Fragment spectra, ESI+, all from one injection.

{"SpectrumId": 1, "PrecursorMz": 362.2404, "ms2": [[362.2406,100,"C18H33N3NaO3+ (precursor)"],[160.0679,2,"C3H11N3NaO3+"],[159.0619,3]]}
Interpretation: [M+Na]+ of C18H33N3O3; best candidate, uncertain: O=C1CCCCCNC(=O)CCCCCNC(=O)CCCCCN1. This ion alone may not settle the call. RT 3.8 min.

{"SpectrumId": 2, "PrecursorMz": 430.2424, "ms2": [[430.2437,6,"C21H36NO8+ (precursor)"],[242.1371,13,"C12H20NO4+"],[217.1251,9],[216.1226,100,"C10H18NO4+"],[160.0706,5],[159.0654,24,"C7H11O4+"],[144.0619,4],[123.1177,14,"C9H15+"],[115.0387,17,"C5H7O3+"],[102.0945,6],[99.0455,10,"C5H7O2+"]]}
Interpretation: [M+H]+ of C21H35NO8, probably COC(=O)CCC(=O)OCCN1C(C)(C)CC(OC(=O)CCC(=O)OC)CC1(C)C. Likely class: Carboxylic acids and derivatives. RT 4.3 min.
Candidates for C21H35NO8 [M+H]+, with the chance of each: COC(=O)CCC(=O)OCCN1C(C)(C)CC(OC(=O)CCC(=O)OC)CC1(C)C 0.78; none of these 0.22

{"SpectrumId": 3, "PrecursorMz": 287.2316, "ms2": [[185.1712,16],[184.1692,100,"C11H22NO+"],[127.1117,17,"C8H15O+"],[109.1021,3]]}
Interpretation: [M+H]+ of C15H30N2O3, probably carboxymethyl-dimethyl-[3-(octanoylamino)propyl]azanium, CCCCCCCC(=O)NCCC[N+](C)(C)CC(=O)[O-]. RT 4.7 min.
Candidates for C15H30N2O3 [M+H]+, with the chance of each: carboxymethyl-dimethyl-[3-(octanoylamino)propyl]azanium, CCCCCCCC(=O)NCCC[N+](C)(C)CC(=O)[O-] 0.82; none of these 0.18

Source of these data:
Study organism: Homo sapiens
Acquired on: maXis
Material: child mattress dust
Health: no asthma
Study: Mattress Dust
